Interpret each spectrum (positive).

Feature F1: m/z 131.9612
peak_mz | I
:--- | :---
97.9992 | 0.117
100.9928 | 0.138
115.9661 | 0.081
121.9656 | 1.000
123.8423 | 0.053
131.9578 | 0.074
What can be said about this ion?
Reads as inorganic or metal-containing ion. A better scan would help confirm this. (p = 0.63). Observed at 13.9 min.

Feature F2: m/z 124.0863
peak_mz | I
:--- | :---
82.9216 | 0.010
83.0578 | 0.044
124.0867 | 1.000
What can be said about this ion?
Composition C6H10N3+; not identified further. A better scan would help confirm this. Observed at 14.3 min.

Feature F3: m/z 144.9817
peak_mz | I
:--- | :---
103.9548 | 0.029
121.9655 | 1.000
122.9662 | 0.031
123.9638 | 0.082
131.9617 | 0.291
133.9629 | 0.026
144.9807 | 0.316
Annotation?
Reads as inorganic or metal-containing ion. (p = 0.80). Observed at 14.0 min.

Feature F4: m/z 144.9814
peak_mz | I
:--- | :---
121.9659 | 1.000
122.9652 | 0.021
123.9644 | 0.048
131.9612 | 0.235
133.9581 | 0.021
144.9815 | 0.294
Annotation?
Reads as inorganic or metal-containing ion. (p = 0.80). Observed at 14.2 min.

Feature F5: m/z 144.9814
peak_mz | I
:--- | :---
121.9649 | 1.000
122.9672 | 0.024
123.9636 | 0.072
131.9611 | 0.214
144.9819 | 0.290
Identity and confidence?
Reads as inorganic or metal-containing ion. (p = 0.80). Observed at 14.1 min.

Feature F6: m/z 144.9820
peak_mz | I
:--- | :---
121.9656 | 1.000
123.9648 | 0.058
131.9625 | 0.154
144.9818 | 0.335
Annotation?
Reads as inorganic or metal-containing ion. (p = 0.80). Observed at 14.0 min.

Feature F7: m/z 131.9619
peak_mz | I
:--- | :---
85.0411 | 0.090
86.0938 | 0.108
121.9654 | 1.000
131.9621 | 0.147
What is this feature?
Reads as inorganic or metal-containing ion. A better scan would help confirm this. (p = 0.72). Observed at 14.2 min.

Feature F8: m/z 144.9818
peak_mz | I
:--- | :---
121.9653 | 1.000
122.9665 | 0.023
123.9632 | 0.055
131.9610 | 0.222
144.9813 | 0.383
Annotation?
Reads as inorganic or metal-containing ion. (p = 0.80). Observed at 14.1 min.

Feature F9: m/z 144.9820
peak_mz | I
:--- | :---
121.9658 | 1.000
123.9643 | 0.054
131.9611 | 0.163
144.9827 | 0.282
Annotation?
Reads as inorganic or metal-containing ion. (p = 0.80). Observed at 14.2 min.

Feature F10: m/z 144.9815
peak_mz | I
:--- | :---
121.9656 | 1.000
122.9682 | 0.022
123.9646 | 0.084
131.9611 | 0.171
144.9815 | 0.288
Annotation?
Reads as inorganic or metal-containing ion. (p = 0.80). Observed at 14.0 min.

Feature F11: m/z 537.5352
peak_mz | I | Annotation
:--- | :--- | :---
254.2612 | 0.041 | 
271.2801 | 0.025 | 
277.1331 | 0.025 | 
279.7708 | 0.026 | 
281.2960 | 0.109 | C18H37N2+
282.2281 | 0.029 | 
282.2803 | 1.000 | C18H36NO+
283.2814 | 0.264 | 
299.3059 | 0.172 | C18H39N2O+
300.3204 | 0.027 | 
309.1895 | 0.025 | 
310.3083 | 0.029 | 
311.1411 | 0.035 | 
537.5355 | 0.325 | precursor
Identity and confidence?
Tentatively N-[2-(hexadecanoylamino)ethyl]hexadecanamide, CCCCCCCCCCCCCCCC(=O)NCCNC(=O)CCCCCCCCCCCCCCC or a related isomer (C34H68N2O2, [M+H]+). Likely class: Fatty Acyls. (p = 0.68). Observed at 14.2 min.
Structure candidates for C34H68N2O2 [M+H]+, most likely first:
  N-[2-(hexadecanoylamino)ethyl]hexadecanamide, CCCCCCCCCCCCCCCC(=O)NCCNC(=O)CCCCCCCCCCCCCCC (0.68)
  not listed (0.32)

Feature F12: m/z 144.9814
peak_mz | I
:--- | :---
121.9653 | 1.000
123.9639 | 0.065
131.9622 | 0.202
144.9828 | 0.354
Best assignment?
Reads as inorganic or metal-containing ion. (p = 0.80). Observed at 14.1 min.

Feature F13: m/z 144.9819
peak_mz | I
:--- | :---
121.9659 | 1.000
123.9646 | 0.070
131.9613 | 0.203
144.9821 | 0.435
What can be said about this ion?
Reads as inorganic or metal-containing ion. (p = 0.80). Observed at 14.2 min.

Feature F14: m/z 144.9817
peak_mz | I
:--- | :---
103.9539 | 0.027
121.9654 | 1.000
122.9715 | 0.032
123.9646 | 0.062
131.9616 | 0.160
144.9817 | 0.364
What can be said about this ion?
Reads as inorganic or metal-containing ion. (p = 0.80). Observed at 14.0 min.

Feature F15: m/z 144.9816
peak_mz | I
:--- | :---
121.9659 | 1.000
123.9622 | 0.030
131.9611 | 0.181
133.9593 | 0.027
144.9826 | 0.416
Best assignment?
Reads as inorganic or metal-containing ion. (p = 0.80). Observed at 14.2 min.

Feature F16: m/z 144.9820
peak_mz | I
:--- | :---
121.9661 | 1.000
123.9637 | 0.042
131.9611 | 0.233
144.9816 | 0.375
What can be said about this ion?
Reads as inorganic or metal-containing ion. (p = 0.80). Observed at 14.1 min.

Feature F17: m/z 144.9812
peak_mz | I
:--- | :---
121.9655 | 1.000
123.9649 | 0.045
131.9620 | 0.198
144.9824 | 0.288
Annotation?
Reads as inorganic or metal-containing ion. (p = 0.80). Observed at 14.0 min.

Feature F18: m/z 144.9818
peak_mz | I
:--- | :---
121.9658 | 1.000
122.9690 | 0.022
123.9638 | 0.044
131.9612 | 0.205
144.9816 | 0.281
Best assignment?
Reads as inorganic or metal-containing ion. (p = 0.80). Observed at 14.2 min.

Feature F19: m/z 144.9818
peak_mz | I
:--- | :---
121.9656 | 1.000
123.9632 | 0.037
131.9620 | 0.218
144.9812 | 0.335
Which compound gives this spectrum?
Reads as inorganic or metal-containing ion. (p = 0.80). Observed at 14.1 min.

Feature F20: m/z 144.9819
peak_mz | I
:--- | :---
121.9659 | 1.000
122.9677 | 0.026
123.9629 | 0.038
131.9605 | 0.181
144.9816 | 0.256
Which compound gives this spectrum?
Reads as inorganic or metal-containing ion. (p = 0.80). Observed at 14.0 min.

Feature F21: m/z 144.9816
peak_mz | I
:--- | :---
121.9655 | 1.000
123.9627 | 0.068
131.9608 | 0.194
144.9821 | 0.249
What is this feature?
Reads as inorganic or metal-containing ion. (p = 0.80). Observed at 14.2 min.

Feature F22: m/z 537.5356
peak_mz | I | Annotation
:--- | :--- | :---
254.2512 | 0.040 | 
281.2961 | 0.283 | C18H37N2+
282.2794 | 1.000 | C18H36NO+
283.2843 | 0.189 | 
284.2831 | 0.028 | 
299.3062 | 0.202 | C18H39N2O+
300.3135 | 0.062 | 
301.3101 | 0.025 | 
309.3268 | 0.024 | 
537.5375 | 0.367 | precursor
Best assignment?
Tentatively N-[2-(hexadecanoylamino)ethyl]hexadecanamide, CCCCCCCCCCCCCCCC(=O)NCCNC(=O)CCCCCCCCCCCCCCC or a related isomer (C34H68N2O2, [M+H]+). (p = 0.67). Observed at 14.2 min.
Structure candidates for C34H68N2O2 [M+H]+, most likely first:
  N-[2-(hexadecanoylamino)ethyl]hexadecanamide, CCCCCCCCCCCCCCCC(=O)NCCNC(=O)CCCCCCCCCCCCCCC (0.67)
  not listed (0.33)

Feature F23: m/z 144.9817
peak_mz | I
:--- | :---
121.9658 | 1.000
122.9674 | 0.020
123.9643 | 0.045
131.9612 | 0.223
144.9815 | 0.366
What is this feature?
Reads as inorganic or metal-containing ion. (p = 0.80). Observed at 14.0 min.

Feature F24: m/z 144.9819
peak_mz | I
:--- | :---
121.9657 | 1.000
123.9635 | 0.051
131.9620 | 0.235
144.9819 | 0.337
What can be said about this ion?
Reads as inorganic or metal-containing ion. (p = 0.80). Observed at 14.2 min.

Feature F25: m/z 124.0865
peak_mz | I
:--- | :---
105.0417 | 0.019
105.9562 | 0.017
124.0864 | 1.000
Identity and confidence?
Composition C6H10N3+; not identified further. A better scan would help confirm this. Observed at 14.2 min.

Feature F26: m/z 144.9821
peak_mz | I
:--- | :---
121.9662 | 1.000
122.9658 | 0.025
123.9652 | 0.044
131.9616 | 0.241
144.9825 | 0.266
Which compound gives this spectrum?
Reads as inorganic or metal-containing ion. (p = 0.80). Observed at 14.1 min.

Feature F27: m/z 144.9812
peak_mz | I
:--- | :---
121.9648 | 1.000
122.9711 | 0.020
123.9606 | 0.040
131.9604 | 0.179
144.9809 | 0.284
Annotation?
Reads as inorganic or metal-containing ion. (p = 0.80). Observed at 14.1 min.

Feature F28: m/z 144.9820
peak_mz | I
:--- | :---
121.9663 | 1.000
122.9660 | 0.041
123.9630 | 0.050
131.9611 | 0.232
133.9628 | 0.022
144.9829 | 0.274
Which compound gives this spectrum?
Reads as inorganic or metal-containing ion. (p = 0.80). Observed at 14.0 min.

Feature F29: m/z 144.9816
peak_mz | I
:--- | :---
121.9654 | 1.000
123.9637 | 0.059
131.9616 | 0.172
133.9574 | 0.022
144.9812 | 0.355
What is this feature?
Reads as inorganic or metal-containing ion. (p = 0.80). Observed at 14.0 min.

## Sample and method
Instrument: maXis 4G
This injection: run type: blank
Title: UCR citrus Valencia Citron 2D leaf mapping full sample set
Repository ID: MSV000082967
